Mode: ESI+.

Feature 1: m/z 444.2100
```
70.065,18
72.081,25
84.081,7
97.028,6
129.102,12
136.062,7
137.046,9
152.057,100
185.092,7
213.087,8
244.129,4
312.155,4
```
Tentative composition C18H30N5O8+. A better scan would help confirm this. RT = 24 s.
Structure candidates for C18H29N5O8 [M+H]+, most likely first: CC(C)C(NC(=O)C1CCCN1C(=O)C(N)CC(=O)O)C(=O)NC(CC(N)=O)C(=O)O (in silico) 10% | none of these 90%
Peaks: 312.155 C14H22N3O5+ | 244.129 C10H18N3O4+ | 213.087 C9H13N2O4+ | 185.092 C8H13N2O3+ | 152.057 C5H6N5O+ | 137.046 C5H5N4O+ | 136.062 C5H6N5+ | 129.102 C6H13N2O+ | 97.028 C5H5O2+ | 84.081 C5H10N+ | 72.081 C4H10N+ | 70.065 C4H8N+

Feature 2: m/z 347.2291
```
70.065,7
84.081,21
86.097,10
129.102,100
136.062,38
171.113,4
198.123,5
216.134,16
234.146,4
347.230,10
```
Tentatively Leu-Lys-Ser, CC(C)CC(N)C(=O)NC(CCCCN)C(=O)NC(CO)C(=O)O or a related isomer (C15H30N4O5, [M+H]+). RT = 29 s.
Peaks: 347.230 precursor | 234.146 C9H20N3O4+ | 216.134 C9H18N3O3+ | 198.123 C9H16N3O2+ | 171.113 C8H15N2O2+ | 129.102 C6H13N2O+ | 86.097 C5H12N+ | 84.081 C5H10N+ | 70.065 C4H8N+

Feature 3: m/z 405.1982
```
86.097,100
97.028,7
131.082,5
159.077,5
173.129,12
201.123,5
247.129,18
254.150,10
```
Ion C16H29N4O8+, likely [M+H]+ of C16H28N4O8; structure open. RT = 32 s.
Peaks: 254.150 C12H20N3O3+ | 247.129 C10H19N2O5+ | 201.123 C9H17N2O3+ | 173.129 C8H17N2O2+ | 159.077 C6H11N2O3+ | 131.082 C5H11N2O2+ | 97.028 C5H5O2+ | 86.097 C5H12N+

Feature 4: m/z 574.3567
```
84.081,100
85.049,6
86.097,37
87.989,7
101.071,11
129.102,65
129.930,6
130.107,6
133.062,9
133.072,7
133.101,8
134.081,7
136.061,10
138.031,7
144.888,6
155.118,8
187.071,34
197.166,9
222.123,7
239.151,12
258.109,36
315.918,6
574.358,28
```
Fragments with one fitting formula: 155.118 C8H15N2O+, 136.061 C5H6N5+, 134.081 C5H12NO3+, 133.101 C10H13+, 129.102 C6H13N2O+, 101.071 C4H9N2O+, 86.097 C5H12N+, 84.081 C5H10N+. RT = 37 s

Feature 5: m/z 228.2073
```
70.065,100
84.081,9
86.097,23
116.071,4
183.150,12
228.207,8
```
Tentative composition C12H26N3O+. Class: Carboxylic acids and derivatives. RT = 45 s.
Structure candidates for C12H25N3O [M+H]+, most likely first: CC(C)C(CNC(=O)C1CCCN1)N(C)C 10% | none of these 90%
Peaks: 228.207 precursor | 183.150 C10H19N2O+ (loss of C2H7N) | 86.097 C5H12N+ | 84.081 C5H10N+ | 70.065 C4H8N+

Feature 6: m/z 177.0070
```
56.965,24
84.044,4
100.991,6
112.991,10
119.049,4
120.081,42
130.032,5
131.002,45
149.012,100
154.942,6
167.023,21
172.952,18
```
Likely metal adduct ion. RT = 47 s

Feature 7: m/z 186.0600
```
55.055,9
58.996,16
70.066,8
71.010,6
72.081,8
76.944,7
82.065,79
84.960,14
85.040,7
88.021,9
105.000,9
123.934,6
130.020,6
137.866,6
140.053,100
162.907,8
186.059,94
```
Fragments with one fitting formula: 82.065 C5H8N+, 72.081 C4H10N+, 55.055 C4H7+. RT = 70 s

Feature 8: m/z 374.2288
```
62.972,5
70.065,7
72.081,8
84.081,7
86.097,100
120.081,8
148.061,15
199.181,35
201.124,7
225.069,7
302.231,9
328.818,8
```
Tentatively Ile-Ile-Glu, CCC(C)C(N)C(=O)NC(C(=O)NC(CCC(=O)O)C(=O)O)C(C)CC or a related isomer (C17H31N3O6, [M+H]+). RT = 85 s.
Structure candidates for C17H31N3O6 [M+H]+, most likely first: Ile-Ile-Glu, CCC(C)C(N)C(=O)NC(C(=O)NC(CCC(=O)O)C(=O)O)C(C)CC 16% | Leu-Leu-Glu, CC(C)CC(N)C(=O)NC(CC(C)C)C(=O)NC(CCC(=O)O)C(=O)O 10% | Ile-Leu-Glu, CCC(C)C(N)C(=O)NC(CC(C)C)C(=O)NC(CCC(=O)O)C(=O)O 7% | Leu-Ile-Glu, CCC(C)C(NC(=O)C(N)CC(C)C)C(=O)NC(CCC(=O)O)C(=O)O 5% | none of these 62%
Peaks: 201.124 C9H17N2O3+ | 199.181 C11H23N2O+ | 148.061 C5H10NO4+ | 120.081 C8H10N+ | 86.097 C5H12N+ | 84.081 C5H10N+ | 72.081 C4H10N+ | 70.065 C4H8N+

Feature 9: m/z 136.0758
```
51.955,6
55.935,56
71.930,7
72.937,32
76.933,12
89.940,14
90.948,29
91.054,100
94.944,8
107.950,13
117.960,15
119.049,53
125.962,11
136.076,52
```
The ion is C8H10NO+. RT = 115 s

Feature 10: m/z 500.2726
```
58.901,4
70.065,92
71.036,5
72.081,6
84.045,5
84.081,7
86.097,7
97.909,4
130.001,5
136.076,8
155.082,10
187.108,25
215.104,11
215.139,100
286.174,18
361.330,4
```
Fragments with one fitting formula: 155.082 C7H11N2O2+, 136.076 C8H10NO+, 86.097 C5H12N+, 84.081 C5H10N+, 84.045 C4H6NO+, 72.081 C4H10N+, 70.065 C4H8N+. Formula candidates: C25H39N3NaO6+ (86% of fragment height). RT = 131 s

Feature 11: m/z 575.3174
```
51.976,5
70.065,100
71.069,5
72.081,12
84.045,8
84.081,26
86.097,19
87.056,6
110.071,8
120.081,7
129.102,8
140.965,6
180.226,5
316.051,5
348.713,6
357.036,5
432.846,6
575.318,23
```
Fragments with one fitting formula: 129.102 C6H13N2O+, 120.081 C8H10N+, 110.071 C5H8N3+, 87.056 C3H7N2O+, 86.097 C5H12N+, 84.081 C5H10N+, 84.045 C4H6NO+, 72.081 C4H10N+, 70.065 C4H8N+. RT = 152 s

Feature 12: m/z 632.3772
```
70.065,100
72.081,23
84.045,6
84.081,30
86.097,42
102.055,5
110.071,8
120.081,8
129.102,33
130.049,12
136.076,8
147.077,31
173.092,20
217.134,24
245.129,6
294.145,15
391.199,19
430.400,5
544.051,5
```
Ion C31H50N7O7+, likely [M+H]+ of C31H49N7O7; structure open. RT = 169 s.
Peaks: 294.145 C14H20N3O4+ | 245.129 C14H17N2O2+ | 217.134 C13H17N2O+ | 173.092 C7H13N2O3+ | 147.077 C5H11N2O3+ | 136.076 C8H10NO+ | 130.049 C5H8NO3+ | 129.102 C6H13N2O+ | 120.081 C8H10N+ | 110.071 C5H8N3+ | 102.055 C4H8NO2+ | 86.097 C5H12N+ | 84.081 C5H10N+ | 84.045 C4H6NO+ | 72.081 C4H10N+ | 70.065 C4H8N+

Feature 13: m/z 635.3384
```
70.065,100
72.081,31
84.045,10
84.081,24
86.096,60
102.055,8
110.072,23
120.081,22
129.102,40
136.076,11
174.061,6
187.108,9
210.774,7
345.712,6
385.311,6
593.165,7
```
Fragments with one fitting formula: 136.076 C8H10NO+, 129.102 C6H13N2O+, 120.081 C8H10N+, 110.072 C5H8N3+, 102.055 C4H8NO2+, 86.096 C5H12N+, 84.081 C5H10N+, 84.045 C4H6NO+, 72.081 C4H10N+, 70.065 C4H8N+. RT = 176 s

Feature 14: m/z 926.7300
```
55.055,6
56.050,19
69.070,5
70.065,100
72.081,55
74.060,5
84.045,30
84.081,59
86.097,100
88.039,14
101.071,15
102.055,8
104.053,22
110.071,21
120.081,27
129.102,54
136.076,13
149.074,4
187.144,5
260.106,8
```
Fragments with one fitting formula: 136.076 C8H10NO+, 129.102 C6H13N2O+, 120.081 C8H10N+, 110.071 C5H8N3+, 102.055 C4H8NO2+, 101.071 C4H9N2O+, 88.039 C3H6NO2+, 86.097 C5H12N+, 84.081 C5H10N+, 84.045 C4H6NO+, 72.081 C4H10N+, 70.065 C4H8N+, 69.070 C5H9+, 55.055 C4H7+. RT = 230 s

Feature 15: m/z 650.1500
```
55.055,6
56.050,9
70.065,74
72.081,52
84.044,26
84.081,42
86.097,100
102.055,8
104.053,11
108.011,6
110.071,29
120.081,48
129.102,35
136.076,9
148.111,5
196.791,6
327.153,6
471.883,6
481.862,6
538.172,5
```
Fragments with one fitting formula: 136.076 C8H10NO+, 129.102 C6H13N2O+, 120.081 C8H10N+, 110.071 C5H8N3+, 102.055 C4H8NO2+, 86.097 C5H12N+, 84.081 C5H10N+, 84.044 C4H6NO+, 72.081 C4H10N+, 70.065 C4H8N+, 56.050 C3H6N+, 55.055 C4H7+. RT = 239 s

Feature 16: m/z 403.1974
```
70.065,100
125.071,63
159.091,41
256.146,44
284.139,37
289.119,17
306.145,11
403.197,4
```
Tentatively CC(O)C(NC(=O)C(Cc1c[nH]c2ccccc12)NC(=O)C1CCCN1)C(=O)O or a related isomer (C20H26N4O5, [M+H]+). RT = 249 s.
Structure candidates for C20H26N4O5 [M+H]+, most likely first: CC(O)C(NC(=O)C(Cc1c[nH]c2ccccc12)NC(=O)C1CCCN1)C(=O)O 44% | none of these 56%
Peaks: 403.197 precursor | 306.145 C15H20N3O4+ (loss of C5H7NO) | 289.119 C15H17N2O4+ | 284.139 C16H18N3O2+ | 159.091 C10H11N2+ | 125.071 C6H9N2O+ | 70.065 C4H8N+

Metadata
Source: Mus musculus
Instrument: Q Exactive
Preparation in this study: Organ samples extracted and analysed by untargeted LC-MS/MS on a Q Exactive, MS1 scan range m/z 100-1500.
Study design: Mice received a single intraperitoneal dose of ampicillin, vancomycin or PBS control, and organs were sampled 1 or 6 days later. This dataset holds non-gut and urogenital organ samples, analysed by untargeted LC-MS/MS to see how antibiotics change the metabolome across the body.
This injection: sex: female
Study: ABX 3D Mouse Plates 22-28
